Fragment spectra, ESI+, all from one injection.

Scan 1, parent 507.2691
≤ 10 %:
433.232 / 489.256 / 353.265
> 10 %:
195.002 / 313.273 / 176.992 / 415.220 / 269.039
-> Ranked ion formulas (unconfirmed): C22H45NaO9P+ 0.79. Top candidate: [M+Na]+ of C22H45O9P. If C22H45NaO9P+: peaks explained: 489.256 C22H43NaO8P+, 415.220 C19H37NaO6P+, 353.265 C19H38NaO4+, 313.273 C19H37O3+, 269.039 C6H15NaO8P+, 195.002 C3H9NaO6P+, 176.992 C3H7NaO5P+. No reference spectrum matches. RT = 10.5 min

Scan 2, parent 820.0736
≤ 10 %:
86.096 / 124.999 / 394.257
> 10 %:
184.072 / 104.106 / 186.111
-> By mass alone: 104.106 C5H14NO+, 86.096 C5H12N+. Possible markers: 104.106 (choline). No formula scored well. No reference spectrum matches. RT = 8.0 min

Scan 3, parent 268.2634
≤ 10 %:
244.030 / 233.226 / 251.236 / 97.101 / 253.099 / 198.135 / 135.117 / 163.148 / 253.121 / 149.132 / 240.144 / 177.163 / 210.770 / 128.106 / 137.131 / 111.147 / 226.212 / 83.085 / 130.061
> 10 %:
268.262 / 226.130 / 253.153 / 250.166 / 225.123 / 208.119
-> The ion is C17H34NO+. Another ion of the same compound would help confirm this. RT = 10.0 min

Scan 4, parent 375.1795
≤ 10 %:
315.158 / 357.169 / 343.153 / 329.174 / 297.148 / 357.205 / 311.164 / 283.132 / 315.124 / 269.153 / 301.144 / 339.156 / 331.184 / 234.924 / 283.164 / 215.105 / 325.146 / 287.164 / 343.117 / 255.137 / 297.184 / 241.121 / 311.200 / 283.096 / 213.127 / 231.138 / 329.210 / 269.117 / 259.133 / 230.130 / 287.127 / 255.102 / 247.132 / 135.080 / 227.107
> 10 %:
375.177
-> Likely formula C21H26O6 ([M+H]+, ion C21H27O6+). Confidence 0.74. RT = 7.1 min.
Annotated peaks: 135.080: C9H11O+; 213.127: C15H17O+; 215.105: C14H15O2+; 230.130: C15H18O2+•; 241.121: C16H17O2+; 247.132: C15H19O3+; 255.137: C17H19O2+; 269.153: C18H21O2+; 283.132: C18H19O3+ (loss of C3H8O3); 287.127: C17H19O4+ (loss of C4H8O2); 297.148: C19H21O3+ (loss of C2H6O3); 297.184: C20H25O2+ (loss of CH2O4); 311.164: C20H23O3+ (loss of CH2O2 + H2O); 315.158: C19H23O4+ (loss of C2H4O2); 329.174: C20H25O4+ (loss of CH2O2); 339.156: C21H23O4+ (loss of 2 H2O); 343.153: C20H23O5+ (loss of CH4O); 357.169: C21H25O5+ (loss of H2O); 375.177: C21H27O6+ precursor

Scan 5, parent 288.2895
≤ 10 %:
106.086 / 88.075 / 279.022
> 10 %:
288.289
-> The ion is C17H38NO2+. Confidence 1.00. RT = 7.4 min.
Annotated peaks: 88.075: C4H10NO+; 106.086: C4H12NO2+; 288.289: C17H38NO2+ precursor
Possible structures for C17H34O2 [M+NH4]+ (probability): 26% FA 17:0, CCCCCCCCCCCCCCCCC(=O)O; 19% Methyl hexadecanoate, CCCCCCCCCCCCCCCC(=O)OC; 55% other

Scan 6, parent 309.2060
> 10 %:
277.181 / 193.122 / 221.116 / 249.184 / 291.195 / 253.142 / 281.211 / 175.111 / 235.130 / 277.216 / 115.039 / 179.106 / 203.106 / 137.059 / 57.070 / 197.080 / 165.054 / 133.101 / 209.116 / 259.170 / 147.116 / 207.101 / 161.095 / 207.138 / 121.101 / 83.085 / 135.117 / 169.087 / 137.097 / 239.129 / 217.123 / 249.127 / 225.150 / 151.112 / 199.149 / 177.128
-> Likely formula C18H28O4 ([M+H]+, ion C18H29O4+). Confidence 0.74. RT = 8.8 min.
Annotated peaks: 57.070: C4H9+; 83.085: C6H11+; 115.039: C5H7O3+; 121.101: C9H13+; 133.101: C10H13+; 135.117: C10H15+; 137.059: C8H9O2+; 147.116: C11H15+; 161.095: C11H13O+; 165.054: C9H9O3+; 175.111: C12H15O+; 179.106: C11H15O2+; 193.122: C12H17O2+; 197.080: C10H13O4+; 207.101: C12H15O3+; 209.116: C12H17O3+; 221.116: C13H17O3+ (loss of C5H12O); 249.184: C16H25O2+ (loss of C2H4O2); 253.142: C14H21O4+ (loss of C4H8); 281.211: C17H29O3+ (loss of CO)

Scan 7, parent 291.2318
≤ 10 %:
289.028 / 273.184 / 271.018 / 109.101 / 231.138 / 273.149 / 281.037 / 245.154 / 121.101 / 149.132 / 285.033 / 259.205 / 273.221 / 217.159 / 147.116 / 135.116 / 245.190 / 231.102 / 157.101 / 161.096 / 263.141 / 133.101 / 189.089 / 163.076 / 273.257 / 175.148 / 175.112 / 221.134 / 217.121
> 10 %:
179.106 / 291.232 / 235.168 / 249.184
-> Likely formula C19H30O2 ([M+H]+, ion C19H31O2+). Confidence 0.74. RT = 10.3 min.
Annotated peaks: 109.101: C8H13+; 121.101: C9H13+; 135.116: C10H15+; 147.116: C11H15+; 149.132: C11H17+; 157.101: C12H13+; 161.096: C11H13O+; 179.106: C11H15O2+; 235.168: C15H23O2+ (loss of C4H8); 249.184: C16H25O2+ (loss of C3H6); 259.205: C18H27O+ (loss of CH4O); 291.232: C19H31O2+ precursor

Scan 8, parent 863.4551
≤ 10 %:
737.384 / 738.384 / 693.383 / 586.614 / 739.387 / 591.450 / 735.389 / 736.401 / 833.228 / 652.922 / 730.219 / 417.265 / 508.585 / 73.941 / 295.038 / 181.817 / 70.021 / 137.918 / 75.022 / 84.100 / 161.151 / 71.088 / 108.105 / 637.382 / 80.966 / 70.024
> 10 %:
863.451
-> Likely formula C47H68O13 ([M+Na]+, ion C47H68NaO13+). Another ion of the same compound would help confirm this. Confidence 0.84. RT = 10.6 min.
Annotated peaks: 591.450: C41H60NaO+; 637.382: C40H54NaO5+; 693.383: C37H57O12+; 863.451: C47H68NaO13+ precursor

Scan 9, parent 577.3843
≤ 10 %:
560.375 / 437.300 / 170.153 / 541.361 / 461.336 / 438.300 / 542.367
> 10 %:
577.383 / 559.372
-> Tentative composition C32H53N2O7+. Confidence 0.66. RT = 6.7 min.
Annotated peaks: 170.153: C10H20NO+; 437.300: C24H41N2O5+; 461.336: C27H45N2O4+; 541.361: C32H49N2O5+ (loss of 2 H2O); 559.372: C32H51N2O6+ (loss of H2O); 577.383: C32H53N2O7+ precursor

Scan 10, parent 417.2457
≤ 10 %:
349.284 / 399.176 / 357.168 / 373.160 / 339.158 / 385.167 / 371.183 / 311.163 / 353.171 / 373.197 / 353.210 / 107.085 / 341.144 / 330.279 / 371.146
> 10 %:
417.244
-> The ion is C19H38NaO8+. Another ion of the same compound would help confirm this. RT = 6.7 min

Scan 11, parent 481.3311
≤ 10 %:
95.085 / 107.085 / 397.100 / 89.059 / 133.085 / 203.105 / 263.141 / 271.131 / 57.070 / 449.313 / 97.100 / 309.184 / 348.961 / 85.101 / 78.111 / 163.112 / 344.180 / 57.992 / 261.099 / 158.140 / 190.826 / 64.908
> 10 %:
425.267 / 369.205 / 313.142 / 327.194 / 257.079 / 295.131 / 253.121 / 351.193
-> Tentative composition C31H45O4+. Confidence 0.78. RT = 10.9 min.
Annotated peaks: 57.070: C4H9+; 85.101: C6H13+; 95.085: C7H11+; 97.100: C7H13+; 107.085: C8H11+; 163.112: C11H15O+; 203.105: C13H15O2+; 253.121: C17H17O2+; 257.079: C15H13O4+; 271.131: C17H19O3+; 295.131: C19H19O3+; 309.184: C21H25O2+; 313.142: C19H21O4+; 327.194: C21H27O3+; 351.193: C23H27O3+; 369.205: C23H29O4+; 425.267: C27H37O4+ (loss of C4H8)

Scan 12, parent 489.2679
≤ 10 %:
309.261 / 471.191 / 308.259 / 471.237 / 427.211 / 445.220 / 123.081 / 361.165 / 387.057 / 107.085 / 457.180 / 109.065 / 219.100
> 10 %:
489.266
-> Tentative composition C22H42NaO10+. Another ion of the same compound would help confirm this. RT = 7.0 min

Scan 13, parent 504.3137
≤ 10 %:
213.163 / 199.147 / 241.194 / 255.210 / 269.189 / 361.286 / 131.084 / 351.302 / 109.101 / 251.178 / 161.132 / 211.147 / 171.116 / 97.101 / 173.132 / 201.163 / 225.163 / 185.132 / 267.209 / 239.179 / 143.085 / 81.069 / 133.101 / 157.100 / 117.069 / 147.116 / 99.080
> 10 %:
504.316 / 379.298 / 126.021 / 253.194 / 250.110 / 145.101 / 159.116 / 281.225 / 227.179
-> Ranked ion formulas (unconfirmed): C29H46NO4S+ 0.79. If C29H46NO4S+: fragment formulas: 379.298 C27H39O+, 361.286 C27H37+, 351.302 C26H39+, 281.225 C21H29+, 269.189 C19H25O+, 267.209 C20H27+, 255.210 C19H27+, 253.194 C19H25+, 251.178 C19H23+, 250.110 C10H20NO4S+, 241.194 C18H25+, 239.179 C18H23+, 227.179 C17H23+, 225.163 C17H21+, 213.163 C16H21+, 211.147 C16H19+, 201.163 C15H21+, 199.147 C15H19+, 185.132 C14H17+, 173.132 C13H17+, 171.116 C13H15+, 161.132 C12H17+, 159.116 C12H15+, 157.100 C12H13+, 147.116 C11H15+, 145.101 C11H13+, 143.085 C11H11+, 133.101 C10H13+, 131.084 C10H11+, 126.021 C2H8NO3S+, 117.069 C9H9+, 109.101 C8H13+, 99.080 C6H11O+, 97.101 C7H13+, 81.069 C6H9+. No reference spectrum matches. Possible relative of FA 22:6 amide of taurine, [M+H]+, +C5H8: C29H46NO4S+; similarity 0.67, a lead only. RT = 7.4 min

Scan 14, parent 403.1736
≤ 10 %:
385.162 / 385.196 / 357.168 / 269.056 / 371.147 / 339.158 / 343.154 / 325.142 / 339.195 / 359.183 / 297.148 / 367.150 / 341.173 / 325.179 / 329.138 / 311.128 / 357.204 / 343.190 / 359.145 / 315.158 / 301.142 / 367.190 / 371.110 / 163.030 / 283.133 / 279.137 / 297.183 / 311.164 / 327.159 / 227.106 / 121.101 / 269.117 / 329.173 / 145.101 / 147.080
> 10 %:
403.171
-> Mass differences fit H2O to 385.162, CH4O to 371.147, 2 H2O to 367.150, CO2 to 359.183. By mass alone: 145.101 C11H13+, 121.101 C9H13+. No formula scored well. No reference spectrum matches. RT = 6.5 min

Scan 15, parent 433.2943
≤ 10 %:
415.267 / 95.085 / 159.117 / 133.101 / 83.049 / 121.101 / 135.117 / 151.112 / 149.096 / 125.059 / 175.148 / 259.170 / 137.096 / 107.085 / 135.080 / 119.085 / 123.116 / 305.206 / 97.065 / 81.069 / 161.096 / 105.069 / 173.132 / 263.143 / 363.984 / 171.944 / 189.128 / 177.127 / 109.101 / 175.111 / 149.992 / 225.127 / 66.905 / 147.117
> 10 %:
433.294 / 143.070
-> Tentative composition C26H41O5+. Confidence 0.81. RT = 10.1 min.
Annotated peaks: 81.069: C6H9+; 83.049: C5H7O+; 95.085: C7H11+; 97.065: C6H9O+; 105.069: C8H9+; 107.085: C8H11+; 109.101: C8H13+; 119.085: C9H11+; 121.101: C9H13+; 123.116: C9H15+; 125.059: C7H9O2+; 133.101: C10H13+; 135.080: C9H11O+; 135.117: C10H15+; 137.096: C9H13O+; 143.070: C7H11O3+; 147.117: C11H15+; 149.096: C10H13O+; 151.112: C10H15O+; 159.117: C12H15+; 161.096: C11H13O+; 173.132: C13H17+; 175.111: C12H15O+; 175.148: C13H19+; 177.127: C12H17O+; 225.127: C16H17O+; 433.294: C26H41O5+ precursor

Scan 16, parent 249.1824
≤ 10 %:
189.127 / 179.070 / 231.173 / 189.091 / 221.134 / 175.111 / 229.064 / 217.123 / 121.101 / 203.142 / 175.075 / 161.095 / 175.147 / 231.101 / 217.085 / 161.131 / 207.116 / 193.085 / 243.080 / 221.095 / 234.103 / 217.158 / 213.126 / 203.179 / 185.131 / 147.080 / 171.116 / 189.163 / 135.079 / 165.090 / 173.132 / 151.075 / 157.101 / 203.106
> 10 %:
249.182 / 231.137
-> The ion is C14H26NaO2+. Another ion of the same compound would help confirm this. RT = 8.6 min

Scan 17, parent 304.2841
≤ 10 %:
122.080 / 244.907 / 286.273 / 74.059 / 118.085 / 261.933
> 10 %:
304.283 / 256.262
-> Tentatively N,N-bis(2-hydroxyethyl)tridecan-1-amine oxide, CCCCCCCCCCCCC[N+]([O-])(CCO)CCO or a related isomer (C17H37NO3, [M+H]+). Class: Organonitrogen compounds. Confidence 0.66. RT = 8.0 min.
Annotated peaks: 74.059: C3H8NO+; 118.085: C5H12NO2+; 122.080: C4H12NO3+; 256.262: C16H34NO+ (loss of CH4O2); 286.273: C17H36NO2+ (loss of H2O); 304.283: C17H38NO3+ precursor
Possible structures for C17H37NO3 [M+H]+ (probability): 66% N,N-bis(2-hydroxyethyl)tridecan-1-amine oxide, CCCCCCCCCCCCC[N+]([O-])(CCO)CCO; 34% other

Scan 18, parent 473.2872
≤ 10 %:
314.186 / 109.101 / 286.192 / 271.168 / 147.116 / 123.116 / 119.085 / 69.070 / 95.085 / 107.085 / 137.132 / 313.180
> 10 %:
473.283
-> Likely formula C26H42O6 ([M+Na]+, ion C26H42NaO6+). This scan alone may not settle the call. Confidence 0.71. RT = 10.1 min.
Annotated peaks: 69.070: C5H9+; 95.085: C7H11+; 107.085: C8H11+; 109.101: C8H13+; 119.085: C9H11+; 123.116: C9H15+; 137.132: C10H17+; 147.116: C11H15+; 271.168: C18H23O2+; 286.192: C19H26O2+•; 473.283: C26H42NaO6+ precursor

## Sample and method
Source given for the study: environmental samples
Instrument: LTQ Orbitrap Elite
Material: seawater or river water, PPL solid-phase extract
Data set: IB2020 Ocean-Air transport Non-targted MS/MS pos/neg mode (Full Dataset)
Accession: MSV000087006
